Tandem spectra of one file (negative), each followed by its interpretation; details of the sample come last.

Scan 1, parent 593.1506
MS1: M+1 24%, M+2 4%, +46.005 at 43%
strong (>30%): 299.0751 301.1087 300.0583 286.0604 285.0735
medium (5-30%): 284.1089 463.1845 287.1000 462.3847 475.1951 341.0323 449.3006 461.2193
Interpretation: Best ion formula, uncertain: C27H29O15-. This ion alone may not settle the call. Retention 2807 s. CE 35.

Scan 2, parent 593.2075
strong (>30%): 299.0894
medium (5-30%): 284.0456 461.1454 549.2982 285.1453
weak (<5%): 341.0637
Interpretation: Formula candidates: C36H31F2N2O2S- (86% of fragment height). The spectrum may be mixed. Retention 2809 s. CE 35.

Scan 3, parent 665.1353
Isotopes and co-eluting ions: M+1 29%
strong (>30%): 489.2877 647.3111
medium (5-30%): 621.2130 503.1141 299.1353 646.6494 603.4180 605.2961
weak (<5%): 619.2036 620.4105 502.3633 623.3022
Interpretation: Best ion formula, uncertain: C29H29O18-. Much of the strong signal is not assigned to this ion. Retention 2811 s. CE 35.

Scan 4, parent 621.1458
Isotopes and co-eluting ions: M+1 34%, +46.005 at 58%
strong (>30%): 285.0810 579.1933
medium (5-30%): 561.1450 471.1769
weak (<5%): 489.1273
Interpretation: Best ion formula, uncertain: C28H29O16-. This scan alone may not settle the call. Retention 2811 s. CE 35.

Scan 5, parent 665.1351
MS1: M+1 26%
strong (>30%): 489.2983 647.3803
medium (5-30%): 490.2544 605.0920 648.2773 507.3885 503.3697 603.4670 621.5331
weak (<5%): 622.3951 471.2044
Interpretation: Best ion formula, uncertain: C29H29O18-. This scan alone may not settle the call. Much of the strong signal is not assigned to this ion. Retention 2813 s. CE 35.

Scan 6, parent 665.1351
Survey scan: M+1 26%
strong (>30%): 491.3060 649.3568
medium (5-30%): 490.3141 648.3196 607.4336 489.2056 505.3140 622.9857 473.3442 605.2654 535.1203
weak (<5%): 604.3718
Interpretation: Best ion formula, uncertain: C29H29O18-. This scan alone may not settle the call. Much of the strong signal is not assigned to this ion. Retention 2814 s. CE 35.

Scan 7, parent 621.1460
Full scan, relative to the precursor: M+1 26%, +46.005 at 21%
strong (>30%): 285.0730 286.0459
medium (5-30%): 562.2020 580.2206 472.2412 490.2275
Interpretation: Best ion formula, uncertain: C28H29O16-. This scan alone may not settle the call. Retention 2816 s. CE 35.

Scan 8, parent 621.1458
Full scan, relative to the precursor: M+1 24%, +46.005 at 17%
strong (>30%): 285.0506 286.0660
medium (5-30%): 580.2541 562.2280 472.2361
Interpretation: Best ion formula, uncertain: C28H29O16-. This scan alone may not settle the call. Much of the strong signal is not assigned to this ion. Retention 2817 s. CE 35.

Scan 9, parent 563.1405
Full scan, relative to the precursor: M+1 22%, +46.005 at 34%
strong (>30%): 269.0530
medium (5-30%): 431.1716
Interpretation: Best ion formula, uncertain: C26H27O14-. This scan alone may not settle the call. Retention 2821 s. CE 35.

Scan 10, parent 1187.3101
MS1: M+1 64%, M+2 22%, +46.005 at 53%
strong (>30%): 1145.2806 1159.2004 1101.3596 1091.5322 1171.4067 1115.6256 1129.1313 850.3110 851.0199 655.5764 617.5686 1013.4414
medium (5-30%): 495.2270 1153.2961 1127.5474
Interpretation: Best ion formula, uncertain: C54H59O30-. This ion alone may not settle the call. Much of the strong signal is not assigned to this ion. Retention 2823 s. CE 35.

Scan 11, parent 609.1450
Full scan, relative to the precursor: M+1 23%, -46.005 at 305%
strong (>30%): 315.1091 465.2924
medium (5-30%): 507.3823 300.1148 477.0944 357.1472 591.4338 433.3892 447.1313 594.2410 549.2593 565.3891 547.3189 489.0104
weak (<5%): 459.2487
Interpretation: Best ion formula, uncertain: C27H29O16-. Much of the strong signal is not assigned to this ion. Retention 2824 s. CE 35.

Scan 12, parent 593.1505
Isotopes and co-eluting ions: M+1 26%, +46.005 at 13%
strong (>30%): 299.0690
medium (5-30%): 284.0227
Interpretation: Best ion formula, uncertain: C27H29O15-. This scan alone may not settle the call. Retention 2826 s. CE 35.

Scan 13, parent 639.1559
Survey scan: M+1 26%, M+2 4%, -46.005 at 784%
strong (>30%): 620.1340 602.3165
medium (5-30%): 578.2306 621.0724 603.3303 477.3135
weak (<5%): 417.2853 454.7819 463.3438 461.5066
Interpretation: Best ion formula, uncertain: C28H31O17-. This scan alone may not settle the call. Retention 2826 s. CE 35.

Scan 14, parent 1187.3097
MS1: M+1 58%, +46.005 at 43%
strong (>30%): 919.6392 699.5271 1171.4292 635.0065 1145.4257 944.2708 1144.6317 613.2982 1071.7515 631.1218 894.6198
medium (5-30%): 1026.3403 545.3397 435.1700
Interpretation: Best ion formula, uncertain: C54H59O30-. Much of the strong signal is not assigned to this ion. Retention 2826 s. CE 35.

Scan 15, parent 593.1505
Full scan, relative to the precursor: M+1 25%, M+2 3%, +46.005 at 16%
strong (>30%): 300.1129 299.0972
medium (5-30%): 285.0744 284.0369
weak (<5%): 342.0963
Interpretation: Composition C27H29O15-; not identified further. This scan alone may not settle the call. Retention 2828 s. CE 35.

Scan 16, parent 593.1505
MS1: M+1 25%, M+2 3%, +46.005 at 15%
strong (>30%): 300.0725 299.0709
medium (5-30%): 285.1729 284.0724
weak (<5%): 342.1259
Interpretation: Best ion formula, uncertain: C27H29O15-. This scan alone may not settle the call. Retention 2830 s. CE 35.

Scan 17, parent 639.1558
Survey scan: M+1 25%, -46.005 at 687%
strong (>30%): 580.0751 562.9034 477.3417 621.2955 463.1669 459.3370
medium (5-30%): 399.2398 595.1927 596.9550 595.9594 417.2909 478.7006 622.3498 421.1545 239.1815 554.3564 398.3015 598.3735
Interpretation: Best ion formula, uncertain: C28H31O17-. This scan alone may not settle the call. Much of the strong signal is not assigned to this ion. Retention 2830 s. CE 35.

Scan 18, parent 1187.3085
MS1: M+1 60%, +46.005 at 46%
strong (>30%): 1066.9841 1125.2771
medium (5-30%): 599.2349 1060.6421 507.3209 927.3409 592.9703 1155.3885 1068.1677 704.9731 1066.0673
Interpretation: Best ion formula, uncertain: C54H59O30-. This scan alone may not settle the call. Much of the strong signal is not assigned to this ion. Retention 2832 s. CE 35.

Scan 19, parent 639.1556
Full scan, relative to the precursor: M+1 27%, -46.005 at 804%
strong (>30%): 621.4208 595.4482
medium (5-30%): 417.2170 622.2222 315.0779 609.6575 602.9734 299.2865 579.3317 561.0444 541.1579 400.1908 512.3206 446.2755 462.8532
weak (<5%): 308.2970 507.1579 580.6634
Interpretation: Best ion formula, uncertain: C28H31O17-. Much of the strong signal is not assigned to this ion. Retention 2833 s. CE 35.

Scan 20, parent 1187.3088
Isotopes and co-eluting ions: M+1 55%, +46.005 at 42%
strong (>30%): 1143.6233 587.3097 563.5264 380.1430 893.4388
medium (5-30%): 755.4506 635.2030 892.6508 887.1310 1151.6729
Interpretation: Best ion formula, uncertain: C54H59O30-. Much of the strong signal is not assigned to this ion. Retention 2835 s. CE 35.

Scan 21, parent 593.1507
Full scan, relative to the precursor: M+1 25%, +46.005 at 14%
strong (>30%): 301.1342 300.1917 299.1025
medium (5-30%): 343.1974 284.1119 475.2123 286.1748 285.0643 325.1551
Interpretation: Best ion formula, uncertain: C27H29O15-. This scan alone may not settle the call. Much of the strong signal is not assigned to this ion. Retention 2837 s. CE 35.

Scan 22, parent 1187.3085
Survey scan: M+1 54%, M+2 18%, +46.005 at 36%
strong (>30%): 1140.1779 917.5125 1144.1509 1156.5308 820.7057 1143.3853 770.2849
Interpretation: Best ion formula, uncertain: C54H59O30-. Much of the strong signal is not assigned to this ion. Retention 2839 s. CE 35.

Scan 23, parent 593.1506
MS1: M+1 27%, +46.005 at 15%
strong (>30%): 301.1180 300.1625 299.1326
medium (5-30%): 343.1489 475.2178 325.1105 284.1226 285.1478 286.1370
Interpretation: Best ion formula, uncertain: C27H29O15-. This scan alone may not settle the call. Much of the strong signal is not assigned to this ion. Retention 2839 s. CE 35.

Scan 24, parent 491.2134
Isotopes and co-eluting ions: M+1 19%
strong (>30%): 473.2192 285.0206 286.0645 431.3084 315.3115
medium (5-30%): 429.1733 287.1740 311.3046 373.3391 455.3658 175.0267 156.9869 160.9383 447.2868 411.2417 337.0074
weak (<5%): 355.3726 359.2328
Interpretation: Best ion formula, uncertain: C22H35O12-. This scan alone may not settle the call. Much of the strong signal is not assigned to this ion. Retention 2840 s. CE 35.

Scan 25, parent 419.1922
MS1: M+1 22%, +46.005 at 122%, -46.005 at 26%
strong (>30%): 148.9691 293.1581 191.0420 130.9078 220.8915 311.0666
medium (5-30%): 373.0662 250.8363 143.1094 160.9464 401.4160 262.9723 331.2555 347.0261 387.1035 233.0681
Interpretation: Best ion formula, uncertain: C19H31O10-. This ion alone may not settle the call. Much of the strong signal is not assigned to this ion. Retention 2840 s. CE 35.

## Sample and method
Listed for the study as a whole: Petroselinum crispum, blank sample
Mass spectrometer: LTQ-FT (Thermo Fisher Scientific)
Run details: organism: Petroselinum crispum; cultivar: Paramount; treatment: greenhouse grown, 15N labeled; tissue: shoot
Data set: LC-MS analysis of parsley
